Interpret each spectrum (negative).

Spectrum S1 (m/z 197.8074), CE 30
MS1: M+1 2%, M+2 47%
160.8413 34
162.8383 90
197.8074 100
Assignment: Reads as inorganic or metal-containing ion. A better scan would help confirm this. Confidence 0.78. tR 1.1 min.

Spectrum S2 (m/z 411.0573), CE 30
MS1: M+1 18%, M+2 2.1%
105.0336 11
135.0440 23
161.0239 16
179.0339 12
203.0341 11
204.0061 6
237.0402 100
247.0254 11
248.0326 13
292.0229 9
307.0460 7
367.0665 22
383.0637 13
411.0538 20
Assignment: Tentative formulas, best first: C14H19O12S- (96% of fragment height). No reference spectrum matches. tR 1.1 min.

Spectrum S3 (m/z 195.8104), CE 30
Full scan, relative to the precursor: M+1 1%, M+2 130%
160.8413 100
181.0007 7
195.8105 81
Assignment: Reads as inorganic or metal-containing ion. Confidence 0.80. tR 1.1 min.

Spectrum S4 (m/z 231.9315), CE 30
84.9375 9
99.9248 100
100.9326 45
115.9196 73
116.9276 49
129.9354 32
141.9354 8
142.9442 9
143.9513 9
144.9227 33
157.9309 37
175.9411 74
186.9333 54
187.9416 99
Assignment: Reads as inorganic or metal-containing ion. Confidence 0.80. tR 1.1 min.

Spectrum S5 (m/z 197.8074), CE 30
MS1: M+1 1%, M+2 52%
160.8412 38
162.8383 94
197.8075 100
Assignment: Reads as inorganic or metal-containing ion. A better scan would help confirm this. Confidence 0.78. tR 1.2 min.

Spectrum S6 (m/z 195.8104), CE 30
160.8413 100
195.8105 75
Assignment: Reads as inorganic or metal-containing ion. Confidence 0.80. tR 1.2 min.

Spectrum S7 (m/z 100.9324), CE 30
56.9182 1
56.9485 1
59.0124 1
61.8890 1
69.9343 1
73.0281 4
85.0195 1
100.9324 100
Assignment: No formula scored well. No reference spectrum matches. tR 1.2 min.

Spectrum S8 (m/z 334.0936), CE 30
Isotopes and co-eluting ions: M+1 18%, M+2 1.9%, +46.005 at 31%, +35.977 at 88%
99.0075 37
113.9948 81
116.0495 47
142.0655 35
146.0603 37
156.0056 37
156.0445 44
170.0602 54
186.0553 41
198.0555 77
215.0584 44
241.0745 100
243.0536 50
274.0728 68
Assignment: Tentative composition C16H16NO7-. Confidence 0.74. tR 1.2 min.
Peak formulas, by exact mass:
  215.0584 C12H9NO3-•
  198.0555 C12H8NO2- loss of C4H8O5
  186.0553 C11H8NO2- loss of C5H8O5
  170.0602 C11H8NO- loss of C5H8O6
  156.0445 C10H6NO- loss of C6H10O6
  156.0056 C6H4O5-•
  146.0603 C9H8NO- loss of C7H8O6
  142.0655 C10H8N- loss of C6H8O7
  116.0495 C8H6N-
  113.9948 C4H2O4-•
  99.0075 C4H3O3-

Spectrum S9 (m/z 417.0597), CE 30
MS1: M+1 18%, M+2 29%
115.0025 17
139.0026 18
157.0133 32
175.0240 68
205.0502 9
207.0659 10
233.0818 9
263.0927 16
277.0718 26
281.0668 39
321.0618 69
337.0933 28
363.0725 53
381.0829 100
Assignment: Ion formula C17H18ClO10-; adduct and structure open. Another ion of the same compound would help confirm this. tR 1.3 min.

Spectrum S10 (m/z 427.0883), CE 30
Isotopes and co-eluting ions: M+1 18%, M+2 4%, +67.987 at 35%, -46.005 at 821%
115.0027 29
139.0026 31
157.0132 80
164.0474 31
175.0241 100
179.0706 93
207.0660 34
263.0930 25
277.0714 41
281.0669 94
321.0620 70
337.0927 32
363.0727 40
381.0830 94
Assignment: Ion formula C18H19O12-; adduct and structure open. Another ion of the same compound would help confirm this. tR 1.3 min.

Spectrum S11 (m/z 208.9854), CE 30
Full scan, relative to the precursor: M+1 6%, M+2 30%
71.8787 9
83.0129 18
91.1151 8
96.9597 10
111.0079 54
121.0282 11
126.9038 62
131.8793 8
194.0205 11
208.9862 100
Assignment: Neutral losses: H3PO4 to 111.0079. Small ions: 111.0079 C5H3O3-, 83.0129 C4H3O2-. No formula scored well. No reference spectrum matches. tR 1.3 min.

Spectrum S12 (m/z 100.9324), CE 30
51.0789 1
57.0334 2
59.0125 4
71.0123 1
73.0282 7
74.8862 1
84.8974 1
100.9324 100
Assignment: No formula scored well. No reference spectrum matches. tR 1.3 min.

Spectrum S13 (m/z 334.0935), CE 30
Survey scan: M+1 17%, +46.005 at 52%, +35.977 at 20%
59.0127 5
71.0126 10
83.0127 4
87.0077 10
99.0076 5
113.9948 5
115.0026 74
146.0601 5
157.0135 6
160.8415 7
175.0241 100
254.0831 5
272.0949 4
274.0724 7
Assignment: Ion C16H16NO7-, likely [M-H]- of C16H17NO7; structure open. A better scan would help confirm this. Confidence 0.86. tR 1.3 min.
Candidates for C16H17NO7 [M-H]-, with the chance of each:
  0.05 COc1cccc2[nH]cc(CC3(O)C(=O)OC4C(O)COC43O)c12
  0.05 COn1cc(CC2(O)C(=O)OC3C(O)COC32O)c2ccccc21
  0.90 other
Peak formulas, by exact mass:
  175.0241 C6H7O6- loss of C10H9NO
  157.0135 C6H5O5- loss of C10H11NO2
  146.0601 C9H8NO- loss of C7H8O6
  115.0026 C4H3O4-
  99.0076 C4H3O3-
  87.0077 C3H3O3-
  83.0127 C4H3O2-
  71.0126 C3H3O2-
  59.0127 C2H3O2-

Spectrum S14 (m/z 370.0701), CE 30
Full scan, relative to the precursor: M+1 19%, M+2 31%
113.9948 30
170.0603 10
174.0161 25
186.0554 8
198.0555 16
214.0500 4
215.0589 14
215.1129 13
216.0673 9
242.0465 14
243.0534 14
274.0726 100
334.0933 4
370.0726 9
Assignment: Ion formula C16H17ClNO7-; adduct and structure open. Another ion of the same compound would help confirm this. tR 1.4 min.

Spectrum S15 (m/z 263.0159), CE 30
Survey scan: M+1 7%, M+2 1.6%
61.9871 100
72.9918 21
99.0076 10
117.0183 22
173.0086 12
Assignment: Tentative composition C7H7N2O9-. Confidence 0.70. tR 1.4 min.
Peak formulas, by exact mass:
  173.0086 C6H5O6- loss of CH2N2O3
  117.0183 C4H5O4- loss of C3H2N2O5
  99.0076 C4H3O3- loss of C3H4N2O6
  72.9918 C2HO3- loss of C5H6N2O6

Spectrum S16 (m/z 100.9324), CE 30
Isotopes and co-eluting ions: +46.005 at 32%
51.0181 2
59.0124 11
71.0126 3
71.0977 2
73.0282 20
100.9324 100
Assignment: No formula scored well. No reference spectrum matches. tR 1.4 min.

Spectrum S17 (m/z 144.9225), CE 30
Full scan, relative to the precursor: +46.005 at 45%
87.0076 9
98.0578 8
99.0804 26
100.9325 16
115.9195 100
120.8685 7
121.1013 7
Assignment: Reads as inorganic or metal-containing ion. Confidence 0.80. tR 1.5 min.

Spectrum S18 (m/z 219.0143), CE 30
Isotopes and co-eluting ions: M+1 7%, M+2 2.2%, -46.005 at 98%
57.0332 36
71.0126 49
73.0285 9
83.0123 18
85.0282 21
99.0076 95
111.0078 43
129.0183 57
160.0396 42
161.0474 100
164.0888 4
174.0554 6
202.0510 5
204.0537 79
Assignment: Ion formula C7H7O8-; adduct and structure open. Confidence 0.98. tR 1.5 min.
Peak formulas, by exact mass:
  129.0183 C5H5O4- loss of C2H2O4
  111.0078 C5H3O3- loss of C2H4O5
  99.0076 C4H3O3- loss of C3H4O5
  85.0282 C4H5O2- loss of C3H2O6
  83.0123 C4H3O2- loss of C3H4O6
  73.0285 C3H5O2- loss of C4H2O6
  71.0126 C3H3O2- loss of C4H4O6
  57.0332 C3H5O- loss of C4H2O7

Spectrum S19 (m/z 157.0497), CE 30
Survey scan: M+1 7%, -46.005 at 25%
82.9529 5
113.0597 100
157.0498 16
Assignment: Neutral losses: CO2 to 113.0597. Tentative formulas, best first: C7H9O4- (64% of fragment height). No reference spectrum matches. tR 1.5 min.

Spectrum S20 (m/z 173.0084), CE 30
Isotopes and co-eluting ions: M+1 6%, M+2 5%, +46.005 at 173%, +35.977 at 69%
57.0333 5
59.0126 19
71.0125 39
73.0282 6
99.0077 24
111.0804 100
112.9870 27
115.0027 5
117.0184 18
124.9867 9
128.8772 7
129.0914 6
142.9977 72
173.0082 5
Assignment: Ion formula C6H5O6-; adduct and structure open. Confidence 1.00. tR 1.5 min.
Peak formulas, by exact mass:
  173.0082 C6H5O6- (precursor)
  142.9977 C5H3O5- loss of CH2O
  117.0184 C4H5O4- loss of C2O2
  115.0027 C4H3O4- loss of C2H2O2
  112.9870 C4HO4- loss of C2H4O2
  99.0077 C4H3O3- loss of C2H2O3
  73.0282 C3H5O2- loss of C3O4
  71.0125 C3H3O2- loss of C3H2O4
  59.0126 C2H3O2- loss of C4H2O4
  57.0333 C3H5O- loss of C3O5

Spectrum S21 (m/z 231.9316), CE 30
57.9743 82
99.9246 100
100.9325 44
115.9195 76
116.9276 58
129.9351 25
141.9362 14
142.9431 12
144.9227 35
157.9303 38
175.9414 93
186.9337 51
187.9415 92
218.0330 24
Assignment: Reads as inorganic or metal-containing ion. Confidence 0.80. tR 1.5 min.

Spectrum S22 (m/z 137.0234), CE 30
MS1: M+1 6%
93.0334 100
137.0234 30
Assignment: Tentative composition C7H5O3-. A better scan would help confirm this. Confidence 0.86. tR 1.5 min.
Candidates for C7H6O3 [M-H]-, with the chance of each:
  0.23 Salicylic acid, O=C(O)c1ccccc1O
  0.12 4-Hydroxybenzoic acid, O=C(O)c1ccc(O)cc1
  0.07 O=C(O)C1=CC(=CO)C=C1
  0.07 3-hydroxybenzoic acid, O=C(O)c1cccc(O)c1
  0.51 other
Peak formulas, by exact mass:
  137.0234 C7H5O3- (precursor)
  93.0334 C6H5O- loss of CO2

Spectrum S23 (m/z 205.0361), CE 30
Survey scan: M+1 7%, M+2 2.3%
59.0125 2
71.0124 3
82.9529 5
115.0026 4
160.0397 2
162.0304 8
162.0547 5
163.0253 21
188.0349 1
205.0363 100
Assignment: Small ions: 115.0026 C4H3O4-, 71.0124 C3H3O2-, 59.0125 C2H3O2-. No formula scored well. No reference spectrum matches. tR 1.5 min.

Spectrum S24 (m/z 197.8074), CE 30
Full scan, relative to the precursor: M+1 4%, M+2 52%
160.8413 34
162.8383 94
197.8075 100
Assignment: Reads as inorganic or metal-containing ion. A better scan would help confirm this. Confidence 0.72. tR 1.5 min.

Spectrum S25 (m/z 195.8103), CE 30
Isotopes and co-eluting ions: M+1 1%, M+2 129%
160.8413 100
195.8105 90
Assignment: Reads as inorganic or metal-containing ion. Confidence 0.80. tR 1.5 min.

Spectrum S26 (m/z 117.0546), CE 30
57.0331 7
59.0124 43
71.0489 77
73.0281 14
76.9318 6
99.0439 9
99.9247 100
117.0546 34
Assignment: Ion formula C5H9O3-; adduct and structure open. Confidence 0.99. The spectrum may be mixed. tR 1.6 min.
Peak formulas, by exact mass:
  117.0546 C5H9O3- (precursor)
  99.0439 C5H7O2- loss of H2O
  73.0281 C3H5O2- loss of C2H4O
  71.0489 C4H7O- loss of CH2O2
  59.0124 C2H3O2- loss of C3H6O
  57.0331 C3H5O- loss of C2H4O2

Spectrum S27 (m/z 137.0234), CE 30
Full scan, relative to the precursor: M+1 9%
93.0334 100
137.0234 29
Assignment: Ion C7H5O3-, likely [M-H]- of C7H6O3; structure open. A better scan would help confirm this. Confidence 0.74. tR 1.6 min.
Candidates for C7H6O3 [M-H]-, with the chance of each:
  0.23 Salicylic acid, O=C(O)c1ccccc1O
  0.12 4-Hydroxybenzoic acid, O=C(O)c1ccc(O)cc1
  0.07 O=C(O)C1=CC(=CO)C=C1
  0.07 3-hydroxybenzoic acid, O=C(O)c1cccc(O)c1
  0.51 other
Peak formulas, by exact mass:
  137.0234 C7H5O3- (precursor)
  93.0334 C6H5O- loss of CO2

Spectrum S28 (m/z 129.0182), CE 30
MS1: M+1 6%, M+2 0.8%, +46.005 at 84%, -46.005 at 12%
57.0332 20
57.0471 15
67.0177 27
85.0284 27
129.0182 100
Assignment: Ion formula C5H5O4-; adduct and structure open. A better scan would help confirm this. Confidence 0.95. tR 1.6 min.
Peak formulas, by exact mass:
  129.0182 C5H5O4- (precursor)
  85.0284 C4H5O2- loss of CO2
  67.0177 C4H3O- loss of CH2O3
  57.0332 C3H5O- loss of C2O3

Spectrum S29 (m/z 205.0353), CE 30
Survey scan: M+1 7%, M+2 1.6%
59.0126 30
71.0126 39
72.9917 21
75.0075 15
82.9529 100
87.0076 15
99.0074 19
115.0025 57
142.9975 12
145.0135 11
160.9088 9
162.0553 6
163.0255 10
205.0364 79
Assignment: Neutral losses: C2H4O2 to 145.0135, C5H8O4 to 72.9917. Small ions: 142.9975 C5H3O5-, 115.0025 C4H3O4-, 99.0074 C4H3O3-, 87.0076 C3H3O3-, 75.0075 C2H3O3-, 72.9917 C2HO3-, 71.0126 C3H3O2-, 59.0126 C2H3O2-. No formula scored well. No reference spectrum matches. tR 1.6 min.

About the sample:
Source: Arabidopsis thaliana
Acquired on: Thermo Q Exactive HF hybrid Orbitrap
Sample: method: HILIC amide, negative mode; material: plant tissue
Project: Arabidopsis Nit1 knockout metabolomics
Accession: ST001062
